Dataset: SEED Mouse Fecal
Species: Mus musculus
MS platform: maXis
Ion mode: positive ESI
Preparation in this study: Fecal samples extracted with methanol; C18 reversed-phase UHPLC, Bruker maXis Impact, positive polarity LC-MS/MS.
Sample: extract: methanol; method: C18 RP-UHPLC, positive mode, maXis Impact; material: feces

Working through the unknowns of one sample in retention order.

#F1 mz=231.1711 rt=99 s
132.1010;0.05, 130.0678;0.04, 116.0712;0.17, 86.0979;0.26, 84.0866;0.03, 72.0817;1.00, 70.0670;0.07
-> C11H23N2O3+; most likely C11H22N2O3 as [M+H]+. No structure assigned. Class: Carboxylic acids and derivatives. This scan alone may not settle the call. Confidence 0.93.
Peak formulas, by exact mass: 116.0712: C5H10NO2+; 86.0979: C5H12N+; 72.0817: C4H10N+
Candidates for C11H22N2O3 [M+H]+, with the chance of each: Valylleucine, CC(C)CC(NC(=O)C(N)C(C)C)C(=O)O: 0.07; ValylIsoleucine, CCC(C)C(NC(=O)C(N)C(C)C)C(=O)O: 0.04; something else: 0.89

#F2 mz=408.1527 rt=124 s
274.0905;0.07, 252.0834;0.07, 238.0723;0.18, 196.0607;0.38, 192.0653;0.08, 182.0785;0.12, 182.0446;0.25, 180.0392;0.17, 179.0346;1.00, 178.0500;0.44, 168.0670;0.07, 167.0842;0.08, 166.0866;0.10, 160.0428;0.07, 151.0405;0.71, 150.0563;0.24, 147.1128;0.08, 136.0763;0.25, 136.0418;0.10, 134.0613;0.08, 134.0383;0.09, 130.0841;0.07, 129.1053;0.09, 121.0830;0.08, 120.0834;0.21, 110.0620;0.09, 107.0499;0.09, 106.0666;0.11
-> C16H26NO11+; most likely C16H25NO11 as [M+H]+. No structure assigned. Confidence 0.83.
Peak formulas, by exact mass: 196.0607: C9H10NO4+; 179.0346: C9H7O4+; 178.0500: C9H8NO3+; 168.0670: C8H10NO3+; 166.0866: C9H12NO2+; 151.0405: C8H7O3+; 150.0563: C8H8NO2+; 136.0763: C8H10NO+; 134.0613: C8H8NO+; 107.0499: C7H7O+; 106.0666: C7H8N+
Candidates for C16H25NO11 [M+H]+, with the chance of each: COC1(C(=O)O)CC(O)C(NC(C)=O)C(C(OC(C)=O)C(O)COC(C)=O)O1 (in silico): 0.07; COC1(C(=O)O)CC(OC(C)=O)C(NC(C)=O)C(C(O)C(O)COC(C)=O)O1: 0.03; something else: 0.90

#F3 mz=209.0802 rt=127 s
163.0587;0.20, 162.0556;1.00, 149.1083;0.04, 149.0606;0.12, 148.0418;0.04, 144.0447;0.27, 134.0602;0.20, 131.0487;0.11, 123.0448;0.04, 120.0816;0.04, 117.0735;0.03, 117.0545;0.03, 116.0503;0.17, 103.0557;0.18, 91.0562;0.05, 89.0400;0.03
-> Ion formula probably C11H13O4+. This spectrum alone may not be enough to confirm it. Much of the strong signal is not assigned to this ion.

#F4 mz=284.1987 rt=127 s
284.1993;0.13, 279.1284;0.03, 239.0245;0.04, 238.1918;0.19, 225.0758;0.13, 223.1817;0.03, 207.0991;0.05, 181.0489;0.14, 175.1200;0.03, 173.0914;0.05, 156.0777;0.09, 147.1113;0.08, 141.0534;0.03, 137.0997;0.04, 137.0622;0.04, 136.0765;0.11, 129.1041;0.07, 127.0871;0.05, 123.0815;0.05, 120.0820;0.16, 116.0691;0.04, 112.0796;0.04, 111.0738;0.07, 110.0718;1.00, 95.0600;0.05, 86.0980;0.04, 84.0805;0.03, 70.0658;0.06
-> Tentative formulas, best first: C14H26N3O3+, score 0.24. By mass alone: 136.0765 C8H10NO+, 123.0815 C8H11O+, 120.0820 C8H10N+, 110.0718 C5H8N3+, 70.0658 C4H8N+.

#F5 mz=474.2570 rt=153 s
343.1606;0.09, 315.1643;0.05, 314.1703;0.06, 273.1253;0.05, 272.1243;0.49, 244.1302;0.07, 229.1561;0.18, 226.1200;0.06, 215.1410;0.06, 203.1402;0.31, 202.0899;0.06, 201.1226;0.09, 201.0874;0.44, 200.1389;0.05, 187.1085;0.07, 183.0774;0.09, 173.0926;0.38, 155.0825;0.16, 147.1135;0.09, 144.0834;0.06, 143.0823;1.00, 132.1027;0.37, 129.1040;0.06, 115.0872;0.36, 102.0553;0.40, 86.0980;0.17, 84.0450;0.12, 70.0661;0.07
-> Ion formula probably C20H36N5O8+. Confidence 0.59.
Peak formulas, by exact mass: 272.1243: C11H18N3O5+; 244.1302: C10H18N3O4+; 229.1561: C11H21N2O3+; 226.1200: C10H16N3O3+; 215.1410: C10H19N2O3+; 203.1402: C9H19N2O3+; 201.0874: C8H13N2O4+; 187.1085: C8H15N2O3+; 183.0774: C8H11N2O3+; 173.0926: C7H13N2O3+; 155.0825: C7H11N2O2+; 147.1135: C6H15N2O2+; 143.0823: C6H11N2O2+; 132.1027: C6H14NO2+; 115.0872: C5H11N2O+; 102.0553: C4H8NO2+; 84.0450: C4H6NO+; 70.0661: C4H8N+
Candidates for C20H35N5O8 [M+H]+, with the chance of each: CCC(C)C(NC(=O)C(C)NC(=O)C(CCC(=O)O)NC(=O)C(C)NC(=O)C(C)N)C(=O)O (in silico): 0.12; something else: 0.88

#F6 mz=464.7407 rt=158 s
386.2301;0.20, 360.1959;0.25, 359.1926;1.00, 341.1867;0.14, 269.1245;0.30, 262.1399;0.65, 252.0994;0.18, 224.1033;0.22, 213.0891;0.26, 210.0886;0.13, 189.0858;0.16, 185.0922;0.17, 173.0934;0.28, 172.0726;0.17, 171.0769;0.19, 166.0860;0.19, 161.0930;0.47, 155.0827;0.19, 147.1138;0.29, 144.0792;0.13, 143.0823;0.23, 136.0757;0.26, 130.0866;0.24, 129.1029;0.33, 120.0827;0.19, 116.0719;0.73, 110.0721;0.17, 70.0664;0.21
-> By mass alone: 171.0769 C7H11N2O3+, 161.0930 C6H13N2O3+, 147.1138 C6H15N2O2+, 143.0823 C6H11N2O2+, 116.0719 C5H10NO2+, 70.0664 C4H8N+.

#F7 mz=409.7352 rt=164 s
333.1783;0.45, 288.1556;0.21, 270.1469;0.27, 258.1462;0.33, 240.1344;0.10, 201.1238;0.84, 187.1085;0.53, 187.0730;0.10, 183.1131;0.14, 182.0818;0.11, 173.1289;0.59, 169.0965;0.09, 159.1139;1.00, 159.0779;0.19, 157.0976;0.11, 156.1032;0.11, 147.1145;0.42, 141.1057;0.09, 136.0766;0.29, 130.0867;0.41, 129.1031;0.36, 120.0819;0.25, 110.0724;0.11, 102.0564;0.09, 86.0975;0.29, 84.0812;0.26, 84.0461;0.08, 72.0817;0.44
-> By mass alone: 159.1139 C7H15N2O2+, 156.1032 C8H14NO2+, 136.0766 C8H10NO+, 129.1031 C6H13N2O+, 120.0819 C8H10N+, 102.0564 C4H8NO2+, 86.0975 C5H12N+, 84.0812 C5H10N+, 72.0817 C4H10N+.

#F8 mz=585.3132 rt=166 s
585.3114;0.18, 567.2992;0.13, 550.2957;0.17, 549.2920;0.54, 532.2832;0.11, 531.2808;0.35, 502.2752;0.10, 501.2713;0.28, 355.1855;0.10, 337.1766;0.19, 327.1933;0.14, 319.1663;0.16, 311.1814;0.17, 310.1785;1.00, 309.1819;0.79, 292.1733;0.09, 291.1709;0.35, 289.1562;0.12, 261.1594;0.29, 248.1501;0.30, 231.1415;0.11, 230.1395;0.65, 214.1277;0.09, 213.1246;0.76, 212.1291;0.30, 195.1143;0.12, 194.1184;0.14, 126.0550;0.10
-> C27H45N4O10+; most likely C27H44N4O10 as [M+H]+. No structure assigned. Confidence 0.86.
Peak formulas, by exact mass: 585.3114: C27H45N4O10+ (precursor); 549.2920: C27H41N4O8+; 531.2808: C24H41N3O10+•; 337.1766: C17H25N2O5+; 327.1933: C16H27N2O5+; 319.1663: C17H23N2O4+; 310.1785: C15H24N3O4+; 309.1819: C16H25N2O4+; 291.1709: C16H23N2O3+; 289.1562: C16H21N2O3+; 248.1501: C11H22NO5+; 230.1395: C11H20NO4+; 213.1246: C10H17N2O3+; 212.1291: C11H18NO3+; 195.1143: C10H15N2O2+; 194.1184: C11H16NO2+; 126.0550: C6H8NO2+
Candidates for C27H44N4O10 [M+H]+, with the chance of each: CC(C)CC(NCC(=O)C(O)C(O)C(O)CO)C(=O)N1CCCC1C(=O)N1CCCC1C(=O)N1CCCC1C(=O)O (in silico): 0.11; CCC(C)C(NCC(=O)C(O)C(O)C(O)CO)C(=O)N1CCCC1C(=O)N1CCCC1C(=O)N1CCCC1C(=O)O (in silico): 0.03; something else: 0.86

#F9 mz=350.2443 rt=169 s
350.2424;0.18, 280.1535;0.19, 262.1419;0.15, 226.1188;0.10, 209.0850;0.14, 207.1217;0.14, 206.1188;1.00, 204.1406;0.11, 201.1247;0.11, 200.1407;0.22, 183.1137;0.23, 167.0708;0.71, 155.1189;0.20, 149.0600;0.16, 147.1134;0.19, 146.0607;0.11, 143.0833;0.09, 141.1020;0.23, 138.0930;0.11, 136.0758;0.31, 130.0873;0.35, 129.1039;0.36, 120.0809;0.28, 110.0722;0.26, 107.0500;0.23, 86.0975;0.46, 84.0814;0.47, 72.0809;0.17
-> C19H32N3O3+; most likely C19H31N3O3 as [M+H]+. No structure assigned. This scan alone may not settle the call. Confidence 0.70.
Peak formulas, by exact mass: 350.2424: C19H32N3O3+ (precursor); 226.1188: C10H16N3O3+; 206.1188: C12H16NO2+; 201.1247: C9H17N2O3+; 200.1407: C9H18N3O2+; 183.1137: C9H15N2O2+; 167.0708: C9H11O3+; 155.1189: C8H15N2O+; 149.0600: C9H9O2+; 147.1134: C6H15N2O2+; 146.0607: C9H8NO+; 138.0930: C8H12NO+; 136.0758: C8H10NO+; 130.0873: C6H12NO2+; 129.1039: C6H13N2O+; 120.0809: C8H10N+; 110.0722: C5H8N3+; 107.0500: C7H7O+; 86.0975: C5H12N+; 84.0814: C5H10N+; 72.0809: C4H10N+
Candidates for C19H31N3O3 [M+H]+, with the chance of each: CCC(=O)NCCCCNCCCNC(=O)CCc1ccc(O)cc1 (in silico): 0.11; something else: 0.89

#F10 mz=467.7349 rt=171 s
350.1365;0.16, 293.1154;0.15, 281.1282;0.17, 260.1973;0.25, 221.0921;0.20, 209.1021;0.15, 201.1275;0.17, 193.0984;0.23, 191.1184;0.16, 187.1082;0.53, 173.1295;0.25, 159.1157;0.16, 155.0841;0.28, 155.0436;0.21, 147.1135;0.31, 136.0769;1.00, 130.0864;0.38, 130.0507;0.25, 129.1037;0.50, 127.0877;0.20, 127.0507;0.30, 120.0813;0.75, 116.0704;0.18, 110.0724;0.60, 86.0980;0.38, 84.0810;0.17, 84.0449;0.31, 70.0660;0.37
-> By mass alone: 147.1135 C6H15N2O2+, 136.0769 C8H10NO+, 130.0507 C5H8NO3+, 129.1037 C6H13N2O+, 127.0877 C6H11N2O+, 127.0507 C5H7N2O2+, 120.0813 C8H10N+, 116.0704 C5H10NO2+, 84.0810 C5H10N+, 84.0449 C4H6NO+, 70.0660 C4H8N+.

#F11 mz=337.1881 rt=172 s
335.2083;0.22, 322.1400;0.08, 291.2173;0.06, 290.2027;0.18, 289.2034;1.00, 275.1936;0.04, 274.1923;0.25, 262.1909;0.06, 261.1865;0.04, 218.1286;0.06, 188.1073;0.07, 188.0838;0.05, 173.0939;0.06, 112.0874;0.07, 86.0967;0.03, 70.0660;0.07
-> Likely calcium adduct ion: CaC18H33OS+. Confidence 0.51.

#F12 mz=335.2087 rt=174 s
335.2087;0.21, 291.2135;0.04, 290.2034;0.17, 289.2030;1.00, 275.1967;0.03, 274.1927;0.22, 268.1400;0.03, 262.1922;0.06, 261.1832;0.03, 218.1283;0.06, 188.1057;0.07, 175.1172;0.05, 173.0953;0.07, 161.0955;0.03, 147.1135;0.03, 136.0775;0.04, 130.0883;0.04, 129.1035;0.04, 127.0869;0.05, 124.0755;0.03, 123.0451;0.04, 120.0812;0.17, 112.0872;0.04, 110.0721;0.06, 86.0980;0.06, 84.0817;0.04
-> Tentative formulas, best first: C17H27N4O3+, score 0.67. Top candidate: [M+H]+ of C17H26N4O3. Under C17H27N4O3+: fragment formulas: 289.2030 C16H25N4O+, 274.1927 C16H24N3O+, 262.1922 C15H24N3O+, 127.0869 C6H11N2O+, 120.0812 C8H10N+, 110.0721 C5H8N3+, 84.0817 C5H10N+. Losses from the precursor: CH2O2 to 289.2030.

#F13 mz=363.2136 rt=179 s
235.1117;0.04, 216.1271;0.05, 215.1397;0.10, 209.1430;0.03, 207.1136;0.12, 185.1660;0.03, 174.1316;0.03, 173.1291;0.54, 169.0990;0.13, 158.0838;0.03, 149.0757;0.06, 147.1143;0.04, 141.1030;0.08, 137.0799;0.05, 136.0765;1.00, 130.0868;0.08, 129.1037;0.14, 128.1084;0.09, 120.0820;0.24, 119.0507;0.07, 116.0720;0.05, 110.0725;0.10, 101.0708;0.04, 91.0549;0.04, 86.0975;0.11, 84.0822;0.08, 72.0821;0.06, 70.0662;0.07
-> Tentative formulas, best first: C16H31N2O7+, score 0.27. By mass alone: 136.0765 C8H10NO+, 129.1037 C6H13N2O+, 128.1084 C7H14NO+, 120.0820 C8H10N+, 86.0975 C5H12N+, 70.0662 C4H8N+.

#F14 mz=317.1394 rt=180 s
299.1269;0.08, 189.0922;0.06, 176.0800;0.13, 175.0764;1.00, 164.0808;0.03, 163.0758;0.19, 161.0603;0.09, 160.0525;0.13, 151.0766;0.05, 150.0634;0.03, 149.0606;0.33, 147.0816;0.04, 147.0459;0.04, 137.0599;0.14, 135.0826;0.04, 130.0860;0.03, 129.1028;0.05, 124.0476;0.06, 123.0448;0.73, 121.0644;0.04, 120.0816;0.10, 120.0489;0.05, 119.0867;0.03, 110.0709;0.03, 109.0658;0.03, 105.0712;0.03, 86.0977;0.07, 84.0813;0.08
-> Tentative formulas, best first: C12H22N4O4P+, score 0.26. By mass alone: 123.0448 C7H7O2+, 120.0816 C8H10N+, 86.0977 C5H12N+, 84.0813 C5H10N+.

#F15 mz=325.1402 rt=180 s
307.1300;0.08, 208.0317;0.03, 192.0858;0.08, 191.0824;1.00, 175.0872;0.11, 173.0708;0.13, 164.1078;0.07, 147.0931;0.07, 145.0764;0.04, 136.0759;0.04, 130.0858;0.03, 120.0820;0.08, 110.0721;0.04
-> Likely Quinoxalinedione + 2Methyl +, Cc1cc2[nH]c(=O)c(=O)n(CC(O)C(O)C(O)CO)c2cc1C (C15H20N2O6, [M+H]+). Class: Diazanaphthalenes. Confidence 0.76.
Peak formulas, by exact mass: 307.1300: C15H19N2O5+; 191.0824: C10H11N2O2+; 175.0872: C10H11N2O+; 164.1078: C10H14NO+; 147.0931: C9H11N2+; 145.0764: C9H9N2+; 120.0820: C8H10N+
Candidates for C15H20N2O6 [M+H]+, with the chance of each: Quinoxalinedione + 2Methyl +, Cc1cc2[nH]c(=O)c(=O)n(CC(O)C(O)C(O)CO)c2cc1C: 0.76; Cc1cc2[nH]c(=O)c(=O)[nH]c2c(CC(O)C(O)C(O)CO)c1C: 0.05; something else: 0.19

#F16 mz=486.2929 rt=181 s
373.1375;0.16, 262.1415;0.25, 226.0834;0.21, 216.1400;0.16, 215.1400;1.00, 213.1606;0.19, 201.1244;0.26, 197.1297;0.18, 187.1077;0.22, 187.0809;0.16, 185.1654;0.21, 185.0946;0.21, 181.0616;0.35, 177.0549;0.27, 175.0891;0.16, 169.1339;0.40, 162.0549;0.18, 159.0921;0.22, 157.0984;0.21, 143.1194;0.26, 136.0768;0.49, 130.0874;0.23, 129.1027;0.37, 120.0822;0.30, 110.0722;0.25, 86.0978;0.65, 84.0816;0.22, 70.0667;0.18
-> C22H40N5O7+; most likely C22H39N5O7 as [M+H]+. No structure assigned. Class: Polypeptides. This scan alone may not settle the call. Confidence 0.89.
Peak formulas, by exact mass: 262.1415: C10H20N3O5+; 226.0834: C9H12N3O4+; 216.1400: C14H18NO+; 215.1400: C10H19N2O3+; 213.1606: C11H21N2O2+; 201.1244: C9H17N2O3+; 197.1297: C10H17N2O2+; 185.1654: C10H21N2O+; 181.0616: C8H9N2O3+; 177.0549: C10H9O3+; 169.1339: C9H17N2O+; 159.0921: C10H11N2+; 157.0984: C7H13N2O2+; 143.1194: C7H15N2O+; 136.0768: C8H10NO+; 130.0874: C6H12NO2+; 129.1027: C6H13N2O+; 120.0822: C8H10N+; 110.0722: C5H8N3+; 86.0978: C5H12N+; 84.0816: C5H10N+

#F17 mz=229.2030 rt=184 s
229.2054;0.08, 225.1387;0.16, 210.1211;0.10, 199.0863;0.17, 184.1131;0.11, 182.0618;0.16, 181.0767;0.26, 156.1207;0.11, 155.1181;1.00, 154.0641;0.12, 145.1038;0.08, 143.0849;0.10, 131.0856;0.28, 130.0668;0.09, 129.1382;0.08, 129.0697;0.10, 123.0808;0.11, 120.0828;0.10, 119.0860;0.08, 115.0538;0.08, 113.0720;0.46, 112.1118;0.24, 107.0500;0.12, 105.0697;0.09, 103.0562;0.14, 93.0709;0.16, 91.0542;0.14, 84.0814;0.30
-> Ion formula probably C11H25N4O+. This spectrum alone may not be enough to confirm it. Confidence 0.83.
Peak formulas, by exact mass: 229.2054: C11H25N4O+ (precursor); 155.1181: C8H15N2O+; 123.0808: C8H11O+; 119.0860: C9H11+; 113.0720: C5H9N2O+; 112.1118: C7H14N+; 107.0500: C7H7O+; 105.0697: C8H9+; 93.0709: C7H9+; 91.0542: C7H7+; 84.0814: C5H10N+
Candidates for C11H24N4O [M+H]+, with the chance of each: NCCCNCCCCN1CCCNC1=O (in silico): 0.11; something else: 0.89

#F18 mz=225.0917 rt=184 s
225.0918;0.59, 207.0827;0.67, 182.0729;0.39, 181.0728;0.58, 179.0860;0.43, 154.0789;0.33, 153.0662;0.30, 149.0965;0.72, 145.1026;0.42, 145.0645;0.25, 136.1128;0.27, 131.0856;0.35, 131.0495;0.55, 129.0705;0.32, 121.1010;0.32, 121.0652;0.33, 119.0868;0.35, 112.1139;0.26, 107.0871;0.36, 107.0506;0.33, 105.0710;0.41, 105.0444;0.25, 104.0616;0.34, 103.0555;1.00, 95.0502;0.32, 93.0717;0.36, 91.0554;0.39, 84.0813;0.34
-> Losses from the precursor: H2O to 207.0827, CH2O2 to 179.0860. By mass alone: 145.1026 C11H13+, 136.1128 C9H14N+, 131.0856 C10H11+, 129.0705 C10H9+, 119.0868 C9H11+, 105.0710 C8H9+, 105.0444 C6H5N2+, 103.0555 C8H7+, 91.0554 C7H7+, 84.0813 C5H10N+.

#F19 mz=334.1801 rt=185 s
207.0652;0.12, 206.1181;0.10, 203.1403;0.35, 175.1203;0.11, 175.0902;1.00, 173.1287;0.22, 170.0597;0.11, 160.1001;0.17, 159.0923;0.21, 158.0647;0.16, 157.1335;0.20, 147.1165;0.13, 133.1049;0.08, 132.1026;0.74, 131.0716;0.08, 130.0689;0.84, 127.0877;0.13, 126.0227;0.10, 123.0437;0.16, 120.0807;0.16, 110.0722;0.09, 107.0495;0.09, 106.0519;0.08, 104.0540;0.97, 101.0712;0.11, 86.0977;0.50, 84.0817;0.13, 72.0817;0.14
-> Ion formula probably C14H28N3O4S+. Confidence 0.53.
Peak formulas, by exact mass: 206.1181: C12H16NO2+; 203.1403: C9H19N2O3+; 175.0902: C7H15N2OS+; 173.1287: C8H17N2O2+; 170.0597: C3H12N3O3S+; 160.1001: C10H12N2+•; 159.0923: C10H11N2+; 158.0647: C7H12NOS+; 157.1335: C8H17N2O+; 132.1026: C6H14NO2+; 130.0689: C6H12NS+; 127.0877: C6H11N2O+; 126.0227: C2H8NO3S+; 123.0437: C5H5N3O+•; 120.0807: C8H10N+; 110.0722: C5H8N3+; 107.0495: C7H7O+; 104.0540: C4H10NS+; 101.0712: C4H9N2O+; 86.0977: C5H12N+; 84.0817: C5H10N+; 72.0817: C4H10N+
Candidates for C14H27N3O4S [M+H]+, with the chance of each: Ala-Met-Leu, CSCCC(NC(=O)C(C)N)C(=O)NC(CC(C)C)C(=O)O: 0.15; Met-Ala-Ile, CCC(C)C(NC(=O)C(C)NC(=O)C(N)CCSC)C(=O)O: 0.08; Met-Ala-Leu, CSCCC(N)C(=O)NC(C)C(=O)NC(CC(C)C)C(=O)O: 0.07; Cys-Val-Leu, CC(C)CC(NC(=O)C(NC(=O)C(N)CS)C(C)C)C(=O)O: 0.04; Ala-Met-Ile, CCC(C)C(NC(=O)C(CCSC)NC(=O)C(C)N)C(=O)O: 0.03; something else: 0.63
